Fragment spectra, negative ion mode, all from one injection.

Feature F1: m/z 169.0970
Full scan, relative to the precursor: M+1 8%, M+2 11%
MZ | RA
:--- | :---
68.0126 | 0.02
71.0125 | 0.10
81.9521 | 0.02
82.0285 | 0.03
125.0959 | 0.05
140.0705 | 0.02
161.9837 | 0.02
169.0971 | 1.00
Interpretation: The ion is C8H13N2O2-. A better scan would help confirm this. Elutes at 1494 s. Energy setting: 35.

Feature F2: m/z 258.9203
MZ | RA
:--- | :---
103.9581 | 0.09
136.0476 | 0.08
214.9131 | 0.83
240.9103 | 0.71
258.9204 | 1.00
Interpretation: Reads as inorganic or metal-containing ion. Elutes at 1511 s. Energy setting: 35.

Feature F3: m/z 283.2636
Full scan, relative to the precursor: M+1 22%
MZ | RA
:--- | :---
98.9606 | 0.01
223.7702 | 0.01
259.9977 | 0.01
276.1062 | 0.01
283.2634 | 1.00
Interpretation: The ion is C18H35O2-. Elutes at 1497 s. Energy setting: 35.

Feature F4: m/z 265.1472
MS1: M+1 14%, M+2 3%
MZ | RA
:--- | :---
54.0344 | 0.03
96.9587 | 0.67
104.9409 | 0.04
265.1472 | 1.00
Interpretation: Best ion formula, uncertain: C12H25O4S-. Elutes at 1501 s. Energy setting: 35.

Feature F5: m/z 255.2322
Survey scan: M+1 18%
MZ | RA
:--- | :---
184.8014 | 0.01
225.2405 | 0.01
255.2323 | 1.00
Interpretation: Best ion formula, uncertain: C16H31O2-. A better scan would help confirm this. Elutes at 1507 s. Energy setting: 35.

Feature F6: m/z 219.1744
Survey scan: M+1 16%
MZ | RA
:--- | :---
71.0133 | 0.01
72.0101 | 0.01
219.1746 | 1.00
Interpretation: Best ion formula, uncertain: C15H23O-. A better scan would help confirm this. Elutes at 1498 s. Energy setting: 35.

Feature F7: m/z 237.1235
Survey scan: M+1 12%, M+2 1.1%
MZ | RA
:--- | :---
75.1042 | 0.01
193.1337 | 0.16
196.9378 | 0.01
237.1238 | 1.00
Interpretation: The ion is C12H17N2O3-. A better scan would help confirm this. Elutes at 1505 s. Energy setting: 35.
Assigned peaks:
  237.1238 C12H17N2O3- precursor
  193.1337 C11H17N2O- (loss of CO2)

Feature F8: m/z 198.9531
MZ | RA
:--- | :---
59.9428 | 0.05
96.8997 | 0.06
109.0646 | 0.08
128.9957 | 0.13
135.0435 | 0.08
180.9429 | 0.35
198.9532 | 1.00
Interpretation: Reads as inorganic or metal-containing ion. A better scan would help confirm this. Elutes at 1514 s. Energy setting: 35.

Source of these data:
Source: Mus musculus
Acquired on: Thermo Q Exactive Orbitrap
Sample metadata: material: placenta; genotype: wild type; method: HILIC, polarity switching, 13C-glucose tracing; chromatography: HILIC; SeQuant ZIC-HILIC (150 x 2.1mm,5um)
Data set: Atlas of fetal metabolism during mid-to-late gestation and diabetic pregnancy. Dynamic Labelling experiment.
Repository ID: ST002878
